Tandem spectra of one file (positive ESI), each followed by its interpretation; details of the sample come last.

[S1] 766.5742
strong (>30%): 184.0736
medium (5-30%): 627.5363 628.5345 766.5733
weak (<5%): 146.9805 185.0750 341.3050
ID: Best ion formula, uncertain: C44H81NO7P+. Estimated probability 0.87. tR 629 s.
Fragment ions: 341.3050 C21H41O3+; 627.5363 C41H71O4+; 766.5733 C44H81NO7P+ precursor

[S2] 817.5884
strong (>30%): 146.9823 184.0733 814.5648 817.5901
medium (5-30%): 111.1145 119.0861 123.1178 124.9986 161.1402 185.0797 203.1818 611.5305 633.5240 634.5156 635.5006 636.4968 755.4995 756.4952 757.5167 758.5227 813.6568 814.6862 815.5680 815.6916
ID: Best ion formula, uncertain: C46H84NNaO7P+. The selected precursor is its M+1 isotope peak. Estimated probability 0.70. tR 641 s.

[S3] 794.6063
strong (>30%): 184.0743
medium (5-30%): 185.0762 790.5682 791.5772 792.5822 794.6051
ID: Best ion formula, uncertain: C46H85NO7P+. Class: Glycerophospholipids. Estimated probability 0.63. tR 644 s.

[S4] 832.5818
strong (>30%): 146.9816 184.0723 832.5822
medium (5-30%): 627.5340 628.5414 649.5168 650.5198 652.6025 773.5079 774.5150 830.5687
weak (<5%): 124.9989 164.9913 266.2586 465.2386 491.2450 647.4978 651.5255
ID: Best ion formula, uncertain: C46H84NNaO8P+. Estimated probability 0.61. tR 633 s.
Fragment ions: 164.9913 C2H7NaO5P+; 650.5198 C37H74NNaO4P+; 773.5079 C43H75NaO8P+ (loss of C3H9N); 774.5150 C43H76NaO8P+•; 832.5822 C46H84NNaO8P+ precursor

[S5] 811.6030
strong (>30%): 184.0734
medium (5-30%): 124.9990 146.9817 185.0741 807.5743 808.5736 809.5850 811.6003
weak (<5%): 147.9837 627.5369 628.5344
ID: Lipid PC 38:4 (C46H84NO8P, [M+H]+); chains and positions are not fixed. The selected precursor is its M+1 isotope peak. Estimated probability 0.90. tR 622 s.

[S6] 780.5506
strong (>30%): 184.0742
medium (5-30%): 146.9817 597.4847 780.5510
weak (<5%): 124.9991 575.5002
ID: Best ion formula, uncertain: C42H80NNaO8P+. Estimated probability 0.62. tR 632 s.

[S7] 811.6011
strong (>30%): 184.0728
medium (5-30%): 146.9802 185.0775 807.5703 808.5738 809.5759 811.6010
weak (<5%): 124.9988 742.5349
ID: Likely the lipid PC 38:4 (C46H84NO8P, [M+H]+). The selected precursor is its M+1 isotope peak. Estimated probability 0.76. tR 653 s.

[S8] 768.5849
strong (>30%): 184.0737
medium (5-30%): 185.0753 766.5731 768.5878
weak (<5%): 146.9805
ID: A weak lead: PC O-36:4, C44H82NO7P, [M+H]+. This scan alone may not settle the call. Estimated probability 0.53. tR 638 s.

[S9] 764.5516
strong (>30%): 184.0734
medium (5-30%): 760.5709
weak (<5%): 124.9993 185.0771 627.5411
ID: Best ion formula, uncertain: C42H80NNaO7P+. This ion alone may not settle the call. Estimated probability 0.73. tR 640 s.
Fragment ions: 627.5411 C36H77NaO4P+

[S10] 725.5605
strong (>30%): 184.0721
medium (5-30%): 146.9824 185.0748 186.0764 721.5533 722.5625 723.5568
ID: Likely the lipid SM 36:4;O2 (C41H77N2O6P, [M+H]+). tR 649 s.

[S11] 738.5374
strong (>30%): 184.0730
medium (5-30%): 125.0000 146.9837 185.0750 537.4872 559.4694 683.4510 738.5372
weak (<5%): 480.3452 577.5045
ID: Likely the lipid PC O-34:5 (C42H76NO7P, [M+H]+). This scan alone may not settle the call. Estimated probability 0.77. tR 661 s.
Fragment ions: 480.3452 C24H51NO6P+; 537.4872 C34H65O4+; 559.4694 C36H63O4+; 738.5372 C42H77NO7P+ precursor

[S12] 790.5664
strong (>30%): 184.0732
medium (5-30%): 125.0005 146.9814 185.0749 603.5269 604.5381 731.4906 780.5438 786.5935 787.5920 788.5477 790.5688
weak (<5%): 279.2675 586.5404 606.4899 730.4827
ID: Best ion formula, uncertain: C44H82NNaO7P+. This ion alone may not settle the call. Estimated probability 0.54. tR 636 s.

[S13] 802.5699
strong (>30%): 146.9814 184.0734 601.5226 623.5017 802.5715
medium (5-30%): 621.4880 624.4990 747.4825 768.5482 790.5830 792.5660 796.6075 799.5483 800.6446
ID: Best ion formula, uncertain: C45H82NNaO7P+. tR 648 s.

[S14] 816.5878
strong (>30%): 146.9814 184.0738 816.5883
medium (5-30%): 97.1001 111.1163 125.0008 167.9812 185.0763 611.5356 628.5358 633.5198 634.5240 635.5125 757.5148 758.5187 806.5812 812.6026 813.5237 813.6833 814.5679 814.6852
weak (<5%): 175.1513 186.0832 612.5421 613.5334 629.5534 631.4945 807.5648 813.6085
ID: Best ion formula, uncertain: C46H84NNaO7P+. Class: Glycerophospholipids. Estimated probability 0.77. tR 645 s.
Fragment ions: 97.1001 C7H13+; 111.1163 C8H15+; 167.9812 C4H4NNaO3P+; 612.5421 C35H76NNaO3P+; 628.5358 C35H76NNaO4P+; 757.5148 C43H75NaO7P+ (loss of C3H9N); 816.5883 C46H84NNaO7P+ precursor

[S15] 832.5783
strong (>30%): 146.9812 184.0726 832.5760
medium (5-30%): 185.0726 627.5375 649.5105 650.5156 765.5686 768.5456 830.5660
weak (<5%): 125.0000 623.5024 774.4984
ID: Best ion formula, uncertain: C46H84NNaO8P+. Estimated probability 0.61. tR 665 s.
Fragment ions: 768.5456 C41H80NNaO8P+ (loss of C5H4); 774.4984 C42H74NNaO8P+ (loss of C4H10); 832.5760 C46H84NNaO8P+ precursor

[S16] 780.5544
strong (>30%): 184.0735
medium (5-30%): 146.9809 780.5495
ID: Best ion formula, uncertain: C42H80NNaO8P+. Class: Glycerophospholipids. This ion alone may not settle the call. Estimated probability 0.90. tR 663 s.

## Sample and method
Species: Homo sapiens
Mass spectrometer: maXis
This injection: material: lung tissue; clinical group: cystic fibrosis; extract: ethyl acetate:methanol:water 2:2:1
Dataset: Cystic Fibrosis Human lung tissue
